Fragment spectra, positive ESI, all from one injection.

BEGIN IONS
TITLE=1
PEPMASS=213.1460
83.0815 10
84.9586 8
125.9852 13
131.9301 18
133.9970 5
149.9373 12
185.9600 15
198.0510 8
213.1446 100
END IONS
The ion is C10H22NaO3+. Another ion of the same compound would help confirm this. Retention time: 238 s.

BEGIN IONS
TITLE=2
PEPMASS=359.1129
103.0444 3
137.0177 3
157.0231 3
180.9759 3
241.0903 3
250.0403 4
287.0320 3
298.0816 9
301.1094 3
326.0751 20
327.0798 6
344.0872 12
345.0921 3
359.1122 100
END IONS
Ion C19H19O7+, likely [M+H]+ of C19H18O7; structure open. Retention time: 242 s.

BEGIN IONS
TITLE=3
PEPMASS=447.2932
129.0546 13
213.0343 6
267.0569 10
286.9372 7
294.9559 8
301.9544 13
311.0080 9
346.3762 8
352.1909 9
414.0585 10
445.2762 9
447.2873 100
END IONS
Tentative composition C21H44NaO8+. Another ion of the same compound would help confirm this. Retention time: 259 s.

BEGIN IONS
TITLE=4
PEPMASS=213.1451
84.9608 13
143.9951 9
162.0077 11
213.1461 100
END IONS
Tentative composition C10H22NaO3+. Another ion of the same compound would help confirm this. Retention time: 224 s.

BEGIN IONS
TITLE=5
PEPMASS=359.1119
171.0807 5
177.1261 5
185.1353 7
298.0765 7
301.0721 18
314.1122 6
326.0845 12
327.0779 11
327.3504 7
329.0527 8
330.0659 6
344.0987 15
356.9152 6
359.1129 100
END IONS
The ion is C19H19O7+. A better scan would help confirm this. Retention time: 248 s.

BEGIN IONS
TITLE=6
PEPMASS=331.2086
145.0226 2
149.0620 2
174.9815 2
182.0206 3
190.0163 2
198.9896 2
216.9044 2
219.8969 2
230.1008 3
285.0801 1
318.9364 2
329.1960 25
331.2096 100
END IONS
The ion is C15H32NaO6+. Another ion of the same compound would help confirm this. Retention time: 185 s.

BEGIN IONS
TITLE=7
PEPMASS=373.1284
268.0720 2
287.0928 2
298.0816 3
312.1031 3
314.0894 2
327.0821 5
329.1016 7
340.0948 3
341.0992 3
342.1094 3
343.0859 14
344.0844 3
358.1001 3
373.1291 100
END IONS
Ion C20H21O7+, likely [M+H]+ of C20H20O7; structure open. Retention time: 293 s.

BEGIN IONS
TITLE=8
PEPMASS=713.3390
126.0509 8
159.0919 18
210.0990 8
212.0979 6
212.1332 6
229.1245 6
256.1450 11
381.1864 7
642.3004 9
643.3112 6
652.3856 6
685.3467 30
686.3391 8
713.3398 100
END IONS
Ion C37H45N8O7+, likely [M+H]+ of C37H44N8O7; structure open. Class: Carboxylic acids and derivatives. A better scan would help confirm this. Retention time: 235 s.
Ranked candidates for C37H44N8O7 [M+H]+: CC1NC(=O)CNC(=O)CNC(=O)C(Cc2ccccc2)NC(=O)C(Cc2c[nH]c3ccccc23)NC(=O)C2CCCN2C(=O)C2CCCN2C1=O (in silico) (0.17); none of these (0.83)
Peak assignments: 713.3398 C37H45N8O7+ precursor; 685.3467 C36H45N8O6+ (CO lost); 642.3004 C34H40N7O6+ (C3H5NO lost); 210.0990 C8H12N5O2+; 159.0919 C10H11N2+

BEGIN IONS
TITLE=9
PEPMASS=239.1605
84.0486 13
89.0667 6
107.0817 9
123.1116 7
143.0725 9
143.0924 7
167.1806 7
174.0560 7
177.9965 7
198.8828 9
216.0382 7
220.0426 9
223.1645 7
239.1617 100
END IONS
The ion is C12H24NaO3+. Another ion of the same compound would help confirm this. Retention time: 257 s.

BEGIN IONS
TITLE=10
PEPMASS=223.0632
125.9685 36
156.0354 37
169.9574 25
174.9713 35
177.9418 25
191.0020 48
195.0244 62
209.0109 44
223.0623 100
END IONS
Likely iron adduct ion: FeC7H19O4+. A better scan would help confirm this. Retention time: 292 s.

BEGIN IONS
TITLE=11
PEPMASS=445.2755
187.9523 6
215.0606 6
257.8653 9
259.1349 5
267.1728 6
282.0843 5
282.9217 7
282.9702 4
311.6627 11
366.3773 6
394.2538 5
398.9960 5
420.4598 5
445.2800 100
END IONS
Tentative composition C21H42NaO8+. Another ion of the same compound would help confirm this. Retention time: 264 s.

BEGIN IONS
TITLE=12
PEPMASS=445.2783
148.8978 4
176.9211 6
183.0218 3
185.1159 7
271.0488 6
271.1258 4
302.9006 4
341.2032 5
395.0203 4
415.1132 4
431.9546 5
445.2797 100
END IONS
Tentative composition C21H42NaO8+. Another ion of the same compound would help confirm this. Retention time: 264 s.

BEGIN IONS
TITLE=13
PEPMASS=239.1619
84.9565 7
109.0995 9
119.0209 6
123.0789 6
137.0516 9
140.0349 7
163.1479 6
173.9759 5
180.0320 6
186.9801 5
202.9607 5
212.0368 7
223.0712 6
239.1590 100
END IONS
The ion is C12H24NaO3+. Another ion of the same compound would help confirm this. Retention time: 258 s.

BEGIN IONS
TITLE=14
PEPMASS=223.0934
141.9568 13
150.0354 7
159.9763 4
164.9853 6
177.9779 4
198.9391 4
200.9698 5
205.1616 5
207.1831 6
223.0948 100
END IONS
The ion is C10H16NaO4+. Another ion of the same compound would help confirm this. Retention time: 276 s.

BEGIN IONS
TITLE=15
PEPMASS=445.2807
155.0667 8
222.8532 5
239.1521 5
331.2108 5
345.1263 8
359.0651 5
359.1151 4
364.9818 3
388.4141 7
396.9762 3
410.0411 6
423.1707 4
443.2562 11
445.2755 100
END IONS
Tentative composition C21H42NaO8+. Another ion of the same compound would help confirm this. Retention time: 261 s.

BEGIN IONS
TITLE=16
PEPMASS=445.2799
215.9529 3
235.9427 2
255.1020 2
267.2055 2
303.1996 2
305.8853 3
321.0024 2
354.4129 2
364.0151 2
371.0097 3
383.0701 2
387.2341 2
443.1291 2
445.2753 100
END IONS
Tentative composition C21H42NaO8+. Another ion of the same compound would help confirm this. Retention time: 263 s.

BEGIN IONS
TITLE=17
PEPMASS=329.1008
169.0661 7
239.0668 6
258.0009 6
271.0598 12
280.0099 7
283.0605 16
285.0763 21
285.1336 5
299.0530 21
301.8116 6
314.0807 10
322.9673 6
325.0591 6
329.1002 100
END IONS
Ion C18H17O6+, likely [M+H]+ of C18H16O6; structure open. Retention time: 245 s.

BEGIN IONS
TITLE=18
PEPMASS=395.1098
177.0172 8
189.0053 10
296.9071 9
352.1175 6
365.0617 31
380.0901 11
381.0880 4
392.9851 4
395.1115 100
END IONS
[M+Na]+ of C20H20O7; best candidate, uncertain: Tangeritin, COc1ccc(-c2cc(=O)c3c(OC)c(OC)c(OC)c(OC)c3o2)cc1. Retention time: 291 s.

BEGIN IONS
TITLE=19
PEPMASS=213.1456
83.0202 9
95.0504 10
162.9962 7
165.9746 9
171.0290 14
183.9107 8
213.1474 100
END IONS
Tentative composition C10H22NaO3+. Another ion of the same compound would help confirm this. Retention time: 225 s.

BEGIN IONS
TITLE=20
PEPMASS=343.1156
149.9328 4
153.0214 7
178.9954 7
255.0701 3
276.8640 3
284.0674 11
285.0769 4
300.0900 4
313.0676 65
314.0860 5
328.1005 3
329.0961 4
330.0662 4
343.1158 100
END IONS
Ion C19H19O6+, likely [M+H]+ of C19H18O6; structure open. A better scan would help confirm this. Retention time: 292 s.
Ranked candidates for C19H18O6 [M+H]+: 6-Demethoxytangeretin, COc1ccc(-c2cc(=O)c3c(OC)cc(OC)c(OC)c3o2)cc1 (0.13); none of these (0.87)
Peak assignments: 343.1158 C19H19O6+ precursor; 313.0676 C17H13O6+ (C2H6 lost); 285.0769 C16H13O5+ (C3H6O lost)

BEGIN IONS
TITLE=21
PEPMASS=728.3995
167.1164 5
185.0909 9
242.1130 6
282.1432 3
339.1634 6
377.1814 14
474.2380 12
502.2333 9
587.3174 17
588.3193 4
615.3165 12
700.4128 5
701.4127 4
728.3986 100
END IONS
Tentative composition C36H54N7O9+. Retention time: 233 s.
Ranked candidates for C36H53N7O9 [M+H]+: CC(C)CC1NC(=O)C(Cc2ccc(O)cc2)NC(=O)CNC(=O)C(CO)NC(=O)C2CCCN2C(=O)C2CCCN2C(=O)C(CC(C)C)NC1=O (0.38); none of these (0.62)
Peak assignments: 728.3986 C36H54N7O9+ precursor; 185.0909 C8H13N2O3+; 167.1164 C9H15N2O+

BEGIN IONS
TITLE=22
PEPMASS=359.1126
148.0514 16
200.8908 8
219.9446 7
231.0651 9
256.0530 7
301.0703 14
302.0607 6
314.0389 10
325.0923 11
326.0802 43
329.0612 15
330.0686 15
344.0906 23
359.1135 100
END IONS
Ion C19H19O7+, likely [M+H]+ of C19H18O7; structure open. Class: Flavonoids. Retention time: 246 s.
Ranked candidates for C19H18O7 [M+H]+: COc1ccc(-c2coc3c(OC)c(O)c(OC)cc3c2=O)cc1OC (0.04); 3-hydroxy-5,6,7,8-tetramethoxy-2-phenylchromen-4-one, COc1c(OC)c(OC)c2c(=O)c(O)c(-c3ccccc3)oc2c1OC (0.03); COc1ccc(-c2coc3cc(OC)c(O)c(OC)c3c2=O)cc1OC (0.03); none of these (0.90)
Peak assignments: 359.1135 C19H19O7+ precursor; 301.0703 C16H13O6+ (C3H6O lost); 231.0651 C13H11O4+

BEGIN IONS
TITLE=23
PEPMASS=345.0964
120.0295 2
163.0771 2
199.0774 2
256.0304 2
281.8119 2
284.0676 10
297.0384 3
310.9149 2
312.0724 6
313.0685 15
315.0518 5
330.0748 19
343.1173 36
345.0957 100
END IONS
Ion C18H17O7+, likely [M+H]+ of C18H16O7; structure open. Retention time: 294 s.

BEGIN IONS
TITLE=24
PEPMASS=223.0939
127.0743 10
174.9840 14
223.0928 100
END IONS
The ion is C10H16NaO4+. Another ion of the same compound would help confirm this. Retention time: 277 s.

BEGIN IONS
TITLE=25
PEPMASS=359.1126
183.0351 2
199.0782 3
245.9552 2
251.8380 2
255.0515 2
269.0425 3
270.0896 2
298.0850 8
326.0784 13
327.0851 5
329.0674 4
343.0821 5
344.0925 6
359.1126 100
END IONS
Ion C19H19O7+, likely [M+H]+ of C19H18O7; structure open. Retention time: 241 s.

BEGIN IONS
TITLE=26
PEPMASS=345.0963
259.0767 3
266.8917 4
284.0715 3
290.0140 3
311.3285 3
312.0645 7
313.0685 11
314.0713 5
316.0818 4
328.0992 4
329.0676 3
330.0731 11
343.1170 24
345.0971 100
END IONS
The ion is C18H17O7+. A better scan would help confirm this. Retention time: 294 s.

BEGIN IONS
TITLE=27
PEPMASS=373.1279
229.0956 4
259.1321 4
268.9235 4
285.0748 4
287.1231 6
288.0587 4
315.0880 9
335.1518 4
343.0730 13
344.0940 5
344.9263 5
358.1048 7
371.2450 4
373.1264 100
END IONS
Tentative composition C20H21O7+. Retention time: 271 s.

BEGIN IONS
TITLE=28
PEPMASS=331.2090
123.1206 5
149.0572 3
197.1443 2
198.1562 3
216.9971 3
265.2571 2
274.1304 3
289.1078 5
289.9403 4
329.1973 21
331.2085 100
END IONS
The ion is C15H32NaO6+. Another ion of the same compound would help confirm this. Retention time: 186 s.

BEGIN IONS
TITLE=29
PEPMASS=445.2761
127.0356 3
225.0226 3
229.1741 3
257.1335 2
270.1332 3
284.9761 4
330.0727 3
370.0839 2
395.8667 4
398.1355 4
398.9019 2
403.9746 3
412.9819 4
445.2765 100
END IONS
Tentative composition C21H42NaO8+. Another ion of the same compound would help confirm this. Retention time: 261 s.

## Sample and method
Organism or sample type: Citrus sinensis
Mass spectrometer: maXis 4G
Sample: extract: ethanol; strain: Valencia orange; material: leaf
Data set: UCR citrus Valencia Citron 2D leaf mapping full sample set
